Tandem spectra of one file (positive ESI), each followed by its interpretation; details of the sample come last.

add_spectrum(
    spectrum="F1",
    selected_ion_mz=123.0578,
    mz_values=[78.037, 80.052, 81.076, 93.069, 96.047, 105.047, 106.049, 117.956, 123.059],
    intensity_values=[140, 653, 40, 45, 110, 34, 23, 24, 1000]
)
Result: Precursor loses HCN to 96.047, HNCO to 80.052, CH3NO to 78.037. No formula scored well. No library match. Eluted at 2.2 min.

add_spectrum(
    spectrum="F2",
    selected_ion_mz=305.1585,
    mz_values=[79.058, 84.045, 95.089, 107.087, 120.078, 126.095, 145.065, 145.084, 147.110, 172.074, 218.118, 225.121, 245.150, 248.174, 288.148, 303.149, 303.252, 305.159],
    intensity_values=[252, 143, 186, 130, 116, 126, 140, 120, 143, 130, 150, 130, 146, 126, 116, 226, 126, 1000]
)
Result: Low-mass fragments fit 107.087 C8H11+, 84.045 C4H6NO+. Possible markers: 84.045 (glutamate or glutamine fragment). No formula scored well. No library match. Eluted at 2.3 min.

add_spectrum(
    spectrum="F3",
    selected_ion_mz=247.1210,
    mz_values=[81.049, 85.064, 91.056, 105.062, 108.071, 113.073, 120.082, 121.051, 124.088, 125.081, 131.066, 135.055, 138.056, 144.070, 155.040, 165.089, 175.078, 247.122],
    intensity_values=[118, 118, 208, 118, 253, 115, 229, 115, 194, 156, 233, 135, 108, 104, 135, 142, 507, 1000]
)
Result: Low-mass fragments fit 120.082 C8H10N+. Possible markers: 120.082 (phenylalanine immonium). No formula scored well. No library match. Eluted at 2.3 min.

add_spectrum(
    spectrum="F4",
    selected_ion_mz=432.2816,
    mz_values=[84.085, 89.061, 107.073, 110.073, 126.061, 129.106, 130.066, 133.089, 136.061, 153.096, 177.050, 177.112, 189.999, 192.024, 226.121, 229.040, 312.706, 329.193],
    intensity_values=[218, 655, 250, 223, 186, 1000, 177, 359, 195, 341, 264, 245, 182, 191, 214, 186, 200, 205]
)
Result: Best ion formula, uncertain: C18H42NO10+. This spectrum alone may not be enough to confirm it. Much of the strong signal is not assigned to this ion. Eluted at 2.3 min.

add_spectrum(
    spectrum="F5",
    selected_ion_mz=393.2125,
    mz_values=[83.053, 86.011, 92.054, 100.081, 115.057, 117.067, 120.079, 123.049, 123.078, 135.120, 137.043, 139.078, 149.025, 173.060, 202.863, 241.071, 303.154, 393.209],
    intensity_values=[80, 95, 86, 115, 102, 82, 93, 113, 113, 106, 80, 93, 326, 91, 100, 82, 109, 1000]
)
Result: No formula scored well. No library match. Eluted at 2.3 min.

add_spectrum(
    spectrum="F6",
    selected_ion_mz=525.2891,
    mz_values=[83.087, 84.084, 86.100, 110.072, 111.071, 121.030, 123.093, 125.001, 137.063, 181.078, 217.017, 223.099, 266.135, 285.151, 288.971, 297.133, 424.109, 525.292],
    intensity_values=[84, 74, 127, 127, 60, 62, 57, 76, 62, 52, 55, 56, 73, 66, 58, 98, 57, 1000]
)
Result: Best ion formula, uncertain: C22H46NaO12+. This ion alone may not settle the call. Eluted at 2.3 min.

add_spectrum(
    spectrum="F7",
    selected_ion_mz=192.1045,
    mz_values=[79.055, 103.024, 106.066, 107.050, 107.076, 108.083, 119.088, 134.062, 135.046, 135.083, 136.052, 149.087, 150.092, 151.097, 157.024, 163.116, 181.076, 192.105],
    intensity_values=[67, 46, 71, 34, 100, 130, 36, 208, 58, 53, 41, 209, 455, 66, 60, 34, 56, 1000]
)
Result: Low-mass fragments fit 107.050 C7H7O+, 106.066 C7H8N+, 79.055 C6H7+. No formula scored well. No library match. Eluted at 2.4 min.

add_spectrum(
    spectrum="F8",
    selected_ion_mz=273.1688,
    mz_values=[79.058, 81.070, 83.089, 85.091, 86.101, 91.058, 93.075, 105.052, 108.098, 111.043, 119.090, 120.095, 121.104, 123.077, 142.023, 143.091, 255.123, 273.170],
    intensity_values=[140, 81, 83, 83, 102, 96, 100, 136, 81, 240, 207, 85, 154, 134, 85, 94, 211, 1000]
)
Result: Low-mass fragments fit 81.070 C6H9+. No formula scored well. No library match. Eluted at 2.4 min.

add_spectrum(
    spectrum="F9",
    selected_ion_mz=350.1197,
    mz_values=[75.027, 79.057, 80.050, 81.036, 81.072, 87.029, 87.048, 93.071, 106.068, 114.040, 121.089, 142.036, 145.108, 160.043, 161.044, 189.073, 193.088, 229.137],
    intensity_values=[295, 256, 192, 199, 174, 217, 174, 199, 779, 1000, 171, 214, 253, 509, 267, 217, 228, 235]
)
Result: Best ion formula, uncertain: C16H20N3O4S+. This scan alone may not settle the call. Eluted at 2.4 min.

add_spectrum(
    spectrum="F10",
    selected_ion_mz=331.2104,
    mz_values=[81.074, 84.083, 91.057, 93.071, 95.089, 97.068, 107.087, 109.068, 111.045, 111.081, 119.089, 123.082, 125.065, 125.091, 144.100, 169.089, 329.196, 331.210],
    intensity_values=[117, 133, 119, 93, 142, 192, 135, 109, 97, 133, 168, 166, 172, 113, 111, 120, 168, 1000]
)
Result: Best ion formula, uncertain: C13H27N6O4+. This spectrum alone may not be enough to confirm it. Eluted at 2.4 min.

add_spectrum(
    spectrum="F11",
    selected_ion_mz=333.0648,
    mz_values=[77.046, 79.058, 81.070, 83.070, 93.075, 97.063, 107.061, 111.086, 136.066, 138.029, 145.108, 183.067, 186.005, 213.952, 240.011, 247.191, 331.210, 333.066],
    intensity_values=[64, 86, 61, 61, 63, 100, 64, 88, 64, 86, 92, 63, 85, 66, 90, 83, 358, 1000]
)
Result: Best ion formula, uncertain: C12H14N4NaO4S+. This ion alone may not settle the call. Eluted at 2.5 min.

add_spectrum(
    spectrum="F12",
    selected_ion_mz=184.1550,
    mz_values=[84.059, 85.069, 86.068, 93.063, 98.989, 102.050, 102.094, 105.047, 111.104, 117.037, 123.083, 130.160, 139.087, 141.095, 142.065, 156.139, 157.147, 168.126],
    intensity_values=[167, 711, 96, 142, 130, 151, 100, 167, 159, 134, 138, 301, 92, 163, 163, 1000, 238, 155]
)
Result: Low-mass fragments fit 130.160 C8H20N+. No formula scored well. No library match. Eluted at 2.5 min.

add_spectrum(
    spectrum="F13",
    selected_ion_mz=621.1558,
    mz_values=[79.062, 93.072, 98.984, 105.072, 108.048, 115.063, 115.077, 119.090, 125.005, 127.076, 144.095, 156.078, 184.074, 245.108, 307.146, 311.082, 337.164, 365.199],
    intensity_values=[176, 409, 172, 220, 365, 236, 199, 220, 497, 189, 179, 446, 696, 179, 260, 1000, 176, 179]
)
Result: Possibly a dimer of the ion at 311.082. No formula scored well. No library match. Eluted at 2.5 min.

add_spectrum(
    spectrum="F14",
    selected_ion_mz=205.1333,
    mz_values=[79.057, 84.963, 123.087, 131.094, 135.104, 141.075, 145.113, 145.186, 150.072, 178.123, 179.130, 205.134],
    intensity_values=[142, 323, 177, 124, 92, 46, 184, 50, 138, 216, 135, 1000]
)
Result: Best ion formula, uncertain: C12H17N2O+. This scan alone may not settle the call. Eluted at 2.5 min.

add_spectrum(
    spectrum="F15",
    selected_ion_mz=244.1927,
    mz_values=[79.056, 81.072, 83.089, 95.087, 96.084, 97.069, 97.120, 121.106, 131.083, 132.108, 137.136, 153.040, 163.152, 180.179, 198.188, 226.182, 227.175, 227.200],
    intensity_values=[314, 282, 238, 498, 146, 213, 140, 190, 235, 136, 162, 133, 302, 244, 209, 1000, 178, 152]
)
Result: The ion is C13H26NO3+. This scan alone may not settle the call. Much of the strong signal is not assigned to this ion. Eluted at 2.5 min.

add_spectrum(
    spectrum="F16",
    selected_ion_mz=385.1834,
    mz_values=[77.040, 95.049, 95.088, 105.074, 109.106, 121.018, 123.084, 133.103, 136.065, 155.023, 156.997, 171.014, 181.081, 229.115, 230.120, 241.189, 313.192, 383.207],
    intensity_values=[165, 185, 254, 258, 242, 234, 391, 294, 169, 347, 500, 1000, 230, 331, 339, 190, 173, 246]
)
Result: Best ion formula, uncertain: C17H30NaO8+. This ion alone may not settle the call. Much of the strong signal is not assigned to this ion. Eluted at 2.6 min.

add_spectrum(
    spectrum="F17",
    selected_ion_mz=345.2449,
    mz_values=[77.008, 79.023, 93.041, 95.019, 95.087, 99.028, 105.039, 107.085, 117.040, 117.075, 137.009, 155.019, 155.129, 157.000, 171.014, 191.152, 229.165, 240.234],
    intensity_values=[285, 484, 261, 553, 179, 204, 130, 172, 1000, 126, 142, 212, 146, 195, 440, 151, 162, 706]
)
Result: Best ion formula, uncertain: C22H33O3+. This scan alone may not settle the call. Much of the strong signal is not assigned to this ion. Eluted at 2.6 min.

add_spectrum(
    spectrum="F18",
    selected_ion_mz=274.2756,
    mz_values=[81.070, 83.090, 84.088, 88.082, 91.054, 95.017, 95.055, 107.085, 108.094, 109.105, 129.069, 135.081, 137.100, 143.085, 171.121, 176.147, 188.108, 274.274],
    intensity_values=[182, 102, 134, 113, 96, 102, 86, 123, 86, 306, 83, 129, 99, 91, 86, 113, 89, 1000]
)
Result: Best ion formula, uncertain: C16H36NO2+. This scan alone may not settle the call. Eluted at 2.6 min.

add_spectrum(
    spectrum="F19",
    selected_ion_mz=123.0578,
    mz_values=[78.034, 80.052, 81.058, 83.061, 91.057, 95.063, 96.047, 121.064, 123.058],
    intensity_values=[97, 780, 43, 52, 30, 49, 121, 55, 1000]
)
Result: Best ion formula, uncertain: C4H12O2P+. Possibly formed in the source. Eluted at 2.7 min.

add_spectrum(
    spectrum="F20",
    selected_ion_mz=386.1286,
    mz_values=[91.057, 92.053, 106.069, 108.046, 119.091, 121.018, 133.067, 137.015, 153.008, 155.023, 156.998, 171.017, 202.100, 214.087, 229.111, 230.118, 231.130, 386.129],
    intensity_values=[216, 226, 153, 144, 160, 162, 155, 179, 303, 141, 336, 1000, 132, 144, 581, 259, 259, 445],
    ion=["C4H11S+", "C3H10NS+", "C4H12NS+", "", "", "", "", "", "", "", "", "", "", "C13H12NO2+", "", "C14H16NO2+", "", "precursor"]
)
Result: Ion C18H20N5O3S+, likely [M+H]+ of C18H19N5O3S; structure open. This scan alone may not settle the call. (p = 0.91). Eluted at 2.8 min.

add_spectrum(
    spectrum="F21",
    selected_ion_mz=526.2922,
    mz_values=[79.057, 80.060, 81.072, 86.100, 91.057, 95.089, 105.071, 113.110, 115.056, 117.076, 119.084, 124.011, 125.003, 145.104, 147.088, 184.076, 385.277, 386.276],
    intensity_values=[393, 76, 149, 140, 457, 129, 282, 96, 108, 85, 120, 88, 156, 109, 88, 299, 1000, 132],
    ion=["", "", "", "", "", "", "", "", "", "", "C9H11+", "", "", "", "", "", "C25H37O3+", ""]
)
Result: Best ion formula, uncertain: C27H45NO7P+. Class: Glycerophospholipids. (p = 0.80). Eluted at 2.9 min.

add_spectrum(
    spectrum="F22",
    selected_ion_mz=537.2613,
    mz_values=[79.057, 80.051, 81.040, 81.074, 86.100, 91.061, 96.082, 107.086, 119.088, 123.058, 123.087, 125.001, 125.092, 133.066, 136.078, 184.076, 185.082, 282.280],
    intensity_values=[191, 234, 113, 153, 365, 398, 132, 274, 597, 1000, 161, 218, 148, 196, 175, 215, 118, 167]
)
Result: Low-mass fragments fit 107.086 C8H11+, 96.082 C6H10N+, 80.051 C5H6N+. No formula scored well. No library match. Eluted at 2.9 min.

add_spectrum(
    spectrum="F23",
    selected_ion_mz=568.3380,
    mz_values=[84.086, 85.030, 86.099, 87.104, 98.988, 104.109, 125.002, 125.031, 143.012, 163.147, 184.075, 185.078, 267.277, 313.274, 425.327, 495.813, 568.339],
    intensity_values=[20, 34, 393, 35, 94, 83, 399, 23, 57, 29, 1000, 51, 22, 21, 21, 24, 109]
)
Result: Tentatively the lipid LPC 22:6 (C30H50NO7P, [M+H]+). (p = 0.54). Eluted at 2.9 min.

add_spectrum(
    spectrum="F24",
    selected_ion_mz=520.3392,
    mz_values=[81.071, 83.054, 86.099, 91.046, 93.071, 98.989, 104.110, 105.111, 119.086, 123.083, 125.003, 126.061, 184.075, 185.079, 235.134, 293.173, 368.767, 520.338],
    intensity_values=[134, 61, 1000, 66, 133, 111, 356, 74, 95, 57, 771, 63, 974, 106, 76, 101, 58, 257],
    ion=["C6H9+", "", "", "", "C7H9+", "", "", "", "C9H11+", "", "", "", "", "", "C14H19O3+", "", "", "precursor"]
)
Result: Ion C26H51NO7P+, likely [M+H]+ of C26H50NO7P; structure open. Class: Glycerophospholipids. This scan alone may not settle the call. (p = 0.78). Eluted at 2.9 min.

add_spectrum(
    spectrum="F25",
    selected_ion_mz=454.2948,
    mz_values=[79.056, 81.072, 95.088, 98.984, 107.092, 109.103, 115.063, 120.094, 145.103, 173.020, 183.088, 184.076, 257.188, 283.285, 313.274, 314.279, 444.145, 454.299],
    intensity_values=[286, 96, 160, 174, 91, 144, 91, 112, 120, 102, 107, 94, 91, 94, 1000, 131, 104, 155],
    ion=["", "", "", "H4O4P+", "", "C8H13+", "", "", "", "C3H10O6P+", "", "", "", "", "C19H37O3+", "", "", ""]
)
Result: Best ion formula, uncertain: C21H45NO7P+. (p = 0.71). Eluted at 2.9 min.

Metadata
Instrument: maXis
Run type: blank
Project: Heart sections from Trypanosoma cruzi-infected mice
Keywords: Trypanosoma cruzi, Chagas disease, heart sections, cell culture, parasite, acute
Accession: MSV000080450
